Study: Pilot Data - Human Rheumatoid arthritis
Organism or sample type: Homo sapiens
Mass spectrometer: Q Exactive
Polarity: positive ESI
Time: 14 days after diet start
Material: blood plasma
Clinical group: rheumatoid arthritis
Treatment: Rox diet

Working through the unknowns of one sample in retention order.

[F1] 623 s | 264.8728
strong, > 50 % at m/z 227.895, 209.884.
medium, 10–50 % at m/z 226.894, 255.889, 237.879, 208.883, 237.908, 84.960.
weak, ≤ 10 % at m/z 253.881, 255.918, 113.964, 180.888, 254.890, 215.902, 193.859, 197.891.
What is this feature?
Reads as inorganic or metal-containing ion. (p = 0.80)

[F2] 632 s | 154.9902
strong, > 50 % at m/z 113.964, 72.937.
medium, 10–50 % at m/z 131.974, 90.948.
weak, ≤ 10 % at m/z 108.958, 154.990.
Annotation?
Reads as inorganic or metal-containing ion. (p = 0.80)

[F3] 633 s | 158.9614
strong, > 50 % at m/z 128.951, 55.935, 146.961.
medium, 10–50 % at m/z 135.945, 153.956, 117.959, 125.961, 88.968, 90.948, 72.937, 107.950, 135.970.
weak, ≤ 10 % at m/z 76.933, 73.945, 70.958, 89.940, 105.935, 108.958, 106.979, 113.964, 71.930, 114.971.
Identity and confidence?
Reads as inorganic or metal-containing ion. (p = 0.80)

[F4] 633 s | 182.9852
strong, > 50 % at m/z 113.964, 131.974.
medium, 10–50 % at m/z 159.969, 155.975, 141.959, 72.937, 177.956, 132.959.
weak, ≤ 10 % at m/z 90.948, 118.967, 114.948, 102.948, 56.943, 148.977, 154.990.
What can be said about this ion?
Reads as inorganic or metal-containing ion. (p = 0.80)

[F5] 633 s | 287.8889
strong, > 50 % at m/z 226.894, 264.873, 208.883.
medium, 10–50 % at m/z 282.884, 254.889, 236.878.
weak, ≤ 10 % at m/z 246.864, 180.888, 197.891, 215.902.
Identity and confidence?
Reads as inorganic or metal-containing ion. (p = 0.80)

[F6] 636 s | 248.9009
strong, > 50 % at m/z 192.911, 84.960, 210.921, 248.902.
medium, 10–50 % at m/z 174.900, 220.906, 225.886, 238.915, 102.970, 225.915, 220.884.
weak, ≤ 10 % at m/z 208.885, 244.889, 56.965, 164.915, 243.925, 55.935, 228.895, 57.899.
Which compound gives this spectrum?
Reads as inorganic or metal-containing ion. (p = 0.80)

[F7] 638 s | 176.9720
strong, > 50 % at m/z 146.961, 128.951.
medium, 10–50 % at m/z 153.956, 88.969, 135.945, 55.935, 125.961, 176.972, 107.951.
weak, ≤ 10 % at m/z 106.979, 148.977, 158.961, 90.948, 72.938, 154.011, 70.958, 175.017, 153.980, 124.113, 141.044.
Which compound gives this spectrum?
Reads as inorganic or metal-containing ion. (p = 0.80)

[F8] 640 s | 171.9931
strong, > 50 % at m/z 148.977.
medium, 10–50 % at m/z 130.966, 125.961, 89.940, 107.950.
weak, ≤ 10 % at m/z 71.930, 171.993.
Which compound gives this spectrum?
Reads as inorganic or metal-containing ion. (p = 0.80)
